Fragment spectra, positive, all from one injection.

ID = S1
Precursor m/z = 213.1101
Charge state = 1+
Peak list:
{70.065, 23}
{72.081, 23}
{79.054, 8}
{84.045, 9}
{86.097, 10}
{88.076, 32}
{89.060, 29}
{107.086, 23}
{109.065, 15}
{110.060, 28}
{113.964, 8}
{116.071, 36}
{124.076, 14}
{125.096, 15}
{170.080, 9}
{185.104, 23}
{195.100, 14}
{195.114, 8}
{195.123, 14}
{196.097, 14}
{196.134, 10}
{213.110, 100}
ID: Neutral losses: H2O to 195.100. Fragments with one fitting formula: 89.060 C4H9O2+, 88.076 C4H10NO+, 72.081 C4H10N+, 70.065 C4H8N+. Possible markers: 89.060 (polyethylene glycol unit), 70.065 (proline immonium). Observed at 37 s.

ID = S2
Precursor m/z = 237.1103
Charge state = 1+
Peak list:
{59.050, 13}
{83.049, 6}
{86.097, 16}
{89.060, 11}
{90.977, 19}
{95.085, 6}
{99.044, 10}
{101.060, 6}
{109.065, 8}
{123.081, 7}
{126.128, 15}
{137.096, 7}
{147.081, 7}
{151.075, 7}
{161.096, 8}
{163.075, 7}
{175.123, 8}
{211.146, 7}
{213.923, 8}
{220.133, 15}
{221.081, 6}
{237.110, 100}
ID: Fragments with one fitting formula: 137.096 C9H13O+, 123.081 C8H11O+, 109.065 C7H9O+, 101.060 C5H9O2+, 99.044 C5H7O2+, 95.085 C7H11+, 89.060 C4H9O2+, 86.097 C5H12N+, 83.049 C5H7O+, 59.050 C3H7O+. Possible markers: 89.060 (polyethylene glycol unit), 86.097 (leucine or isoleucine immonium). Observed at 142 s.

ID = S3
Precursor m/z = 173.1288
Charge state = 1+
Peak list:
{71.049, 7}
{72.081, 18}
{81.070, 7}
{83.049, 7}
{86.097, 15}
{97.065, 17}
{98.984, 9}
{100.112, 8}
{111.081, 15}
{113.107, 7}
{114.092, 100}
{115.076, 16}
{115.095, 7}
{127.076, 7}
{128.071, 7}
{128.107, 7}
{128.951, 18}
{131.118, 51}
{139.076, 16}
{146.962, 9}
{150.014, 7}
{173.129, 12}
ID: [M+H]+ of C8H16N2O2; best candidate, uncertain: N-(4-acetamidobutyl)acetamide, CC(=O)NCCCCNC(C)=O. Class: Carboxylic acids and derivatives. Estimated probability 0.57. Observed at 28 s.
Assigned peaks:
173.129 = precursor
131.118 = C6H15N2O+ (loss of C2H2O)
128.107 = C7H14NO+ (loss of CH3NO)
128.071 = C6H10NO2+ (loss of C2H7N)
127.076 = C7H11O2+ (loss of CH6N2)
115.076 = C6H11O2+ (loss of C2H6N2)
114.092 = C6H12NO+ (loss of C2H5NO)
113.107 = C6H13N2+ (loss of C2H4O2)
111.081 = C7H11O+ (loss of CH6N2O)
100.112 = C6H14N+ (loss of C2H3NO2)
97.065 = C6H9O+ (loss of C2H8N2O)
86.097 = C5H12N+ (loss of C3H5NO2)
83.049 = C5H7O+ (loss of C3H10N2O)
81.070 = C6H9+ (loss of C2H8N2O2)
72.081 = C4H10N+
71.049 = C4H7O+
Possible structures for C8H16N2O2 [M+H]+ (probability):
0.57 N-(4-acetamidobutyl)acetamide, CC(=O)NCCCCNC(C)=O
0.43 not listed

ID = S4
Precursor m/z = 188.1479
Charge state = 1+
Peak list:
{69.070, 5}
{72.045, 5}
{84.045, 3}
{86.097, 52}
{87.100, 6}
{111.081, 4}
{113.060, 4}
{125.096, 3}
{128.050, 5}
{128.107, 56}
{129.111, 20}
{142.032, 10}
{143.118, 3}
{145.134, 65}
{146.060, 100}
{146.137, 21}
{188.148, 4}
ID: Ion formula probably C9H19N2O2+. The selected precursor is its M+1 isotope peak. Estimated probability 0.54. Observed at 48 s.

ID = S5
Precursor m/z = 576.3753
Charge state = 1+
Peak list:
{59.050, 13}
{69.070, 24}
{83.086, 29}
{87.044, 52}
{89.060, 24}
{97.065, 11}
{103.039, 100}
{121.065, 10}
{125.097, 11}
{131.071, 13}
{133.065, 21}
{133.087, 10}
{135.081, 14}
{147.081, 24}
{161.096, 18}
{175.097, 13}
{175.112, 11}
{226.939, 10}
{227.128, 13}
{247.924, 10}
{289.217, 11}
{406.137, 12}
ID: Ion C29H54NO10+, likely [M+NH4]+ of C29H50O10; structure open. Estimated probability 0.88. Observed at 274 s.
Assigned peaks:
289.217 = C19H29O2+
227.128 = C12H19O4+
175.112 = C12H15O+
175.097 = C8H15O4+
161.096 = C11H13O+
147.081 = C10H11O+
135.081 = C9H11O+
133.087 = C6H13O3+
133.065 = C9H9O+
131.071 = C6H11O3+
125.097 = C8H13O+
121.065 = C8H9O+
103.039 = C4H7O3+
97.065 = C6H9O+
89.060 = C4H9O2+
87.044 = C4H7O2+
83.086 = C6H11+
69.070 = C5H9+
59.050 = C3H7O+

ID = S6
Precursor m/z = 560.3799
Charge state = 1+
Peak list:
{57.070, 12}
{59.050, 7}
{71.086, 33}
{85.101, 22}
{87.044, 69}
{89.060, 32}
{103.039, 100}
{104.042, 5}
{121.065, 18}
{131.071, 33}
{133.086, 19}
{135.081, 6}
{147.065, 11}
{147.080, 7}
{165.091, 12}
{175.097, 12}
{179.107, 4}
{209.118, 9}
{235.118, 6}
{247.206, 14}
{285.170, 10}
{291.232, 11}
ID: [M+NH4]+ of C29H50O9; a weak lead is CCCCCCCCCc1ccc(OCCOCCOCCOCCOCCOCCOCC(=O)O)cc1 or something close to it. Estimated probability 0.52. Observed at 352 s.
Assigned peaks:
291.232 = C19H31O2+
285.170 = C15H25O5+
247.206 = C17H27O+
235.118 = C10H19O6+
209.118 = C12H17O3+
179.107 = C11H15O2+
175.097 = C8H15O4+
165.091 = C10H13O2+
147.080 = C10H11O+
147.065 = C6H11O4+
135.081 = C9H11O+
133.086 = C6H13O3+
131.071 = C6H11O3+
121.065 = C8H9O+
103.039 = C4H7O3+
89.060 = C4H9O2+
87.044 = C4H7O2+
85.101 = C6H13+
71.086 = C5H11+
59.050 = C3H7O+
57.070 = C4H9+
Possible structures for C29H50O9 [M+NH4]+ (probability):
0.36 CCCCCCCCCc1ccc(OCCOCCOCCOCCOCCOCCOCC(=O)O)cc1
0.08 CCC(C)CCC(CC)c1ccc(OCCOCCOCCOCCOCCOCCOCC(=O)O)cc1
0.56 not listed

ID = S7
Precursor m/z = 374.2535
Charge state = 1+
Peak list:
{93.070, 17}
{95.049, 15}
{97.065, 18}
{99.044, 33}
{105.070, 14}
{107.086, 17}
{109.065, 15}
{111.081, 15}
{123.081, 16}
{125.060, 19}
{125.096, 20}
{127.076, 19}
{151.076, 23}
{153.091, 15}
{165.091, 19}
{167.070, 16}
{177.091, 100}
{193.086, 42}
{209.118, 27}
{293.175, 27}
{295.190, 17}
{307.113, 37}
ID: Ion C19H36NO6+, likely [M+NH4]+ of C19H32O6; structure open. Estimated probability 0.85. Observed at 176 s.
Assigned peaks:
295.190 = C17H27O4+ (loss of C2H9NO2)
293.175 = C17H25O4+ (loss of C2H11NO2)
193.086 = C11H13O3+
177.091 = C11H13O2+
167.070 = C9H11O3+
165.091 = C10H13O2+
153.091 = C9H13O2+
151.076 = C9H11O2+
127.076 = C7H11O2+
125.096 = C8H13O+
125.060 = C7H9O2+
123.081 = C8H11O+
111.081 = C7H11O+
109.065 = C7H9O+
107.086 = C8H11+
105.070 = C8H9+
99.044 = C5H7O2+
97.065 = C6H9O+
95.049 = C6H7O+
93.070 = C7H9+

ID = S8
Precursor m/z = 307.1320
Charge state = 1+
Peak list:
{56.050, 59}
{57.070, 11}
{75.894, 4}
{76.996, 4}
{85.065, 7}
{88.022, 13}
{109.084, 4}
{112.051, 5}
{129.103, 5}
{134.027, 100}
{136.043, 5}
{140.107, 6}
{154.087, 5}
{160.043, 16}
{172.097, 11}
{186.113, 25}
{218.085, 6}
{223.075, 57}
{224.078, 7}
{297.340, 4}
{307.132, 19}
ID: [M+H]+ of C12H22N2O5S; probably CCCCC(=O)NC(CCSCC(N)C(=O)O)C(=O)O or a near isomer. Class: Carboxylic acids and derivatives. Estimated probability 0.86. Observed at 57 s.
Assigned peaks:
307.132 = precursor
223.075 = C7H15N2O4S+ (loss of C5H8O)
218.085 = C9H16NO3S+ (loss of C3H7NO2)
186.113 = C9H16NO3+
172.097 = C8H14NO3+
160.043 = C6H10NO2S+
154.087 = C8H12NO2+
140.107 = C8H14NO+
136.043 = C4H10NO2S+
134.027 = C4H8NO2S+
129.103 = C6H13N2O+
88.022 = C3H6NS+
85.065 = C5H9O+
57.070 = C4H9+
56.050 = C3H6N+
Possible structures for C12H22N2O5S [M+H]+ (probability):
0.29 CCCCC(=O)NC(CCSCC(N)C(=O)O)C(=O)O
0.71 not listed

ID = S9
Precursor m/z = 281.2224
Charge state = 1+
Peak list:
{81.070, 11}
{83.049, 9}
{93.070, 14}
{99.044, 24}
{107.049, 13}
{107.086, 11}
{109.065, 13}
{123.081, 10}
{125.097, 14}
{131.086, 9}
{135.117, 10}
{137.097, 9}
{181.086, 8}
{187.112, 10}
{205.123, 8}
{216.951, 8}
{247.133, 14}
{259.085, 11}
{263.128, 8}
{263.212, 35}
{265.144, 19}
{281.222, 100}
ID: Ion formula probably C16H29N2O2+. Estimated probability 0.81. Observed at 206 s.
Assigned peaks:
281.222 = precursor
263.212 = C16H27N2O+ (loss of H2O)
137.097 = C9H13O+
135.117 = C10H15+
131.086 = C10H11+
125.097 = C8H13O+
123.081 = C8H11O+
109.065 = C7H9O+
107.086 = C8H11+
107.049 = C7H7O+
99.044 = C5H7O2+
93.070 = C7H9+
83.049 = C5H7O+
81.070 = C6H9+

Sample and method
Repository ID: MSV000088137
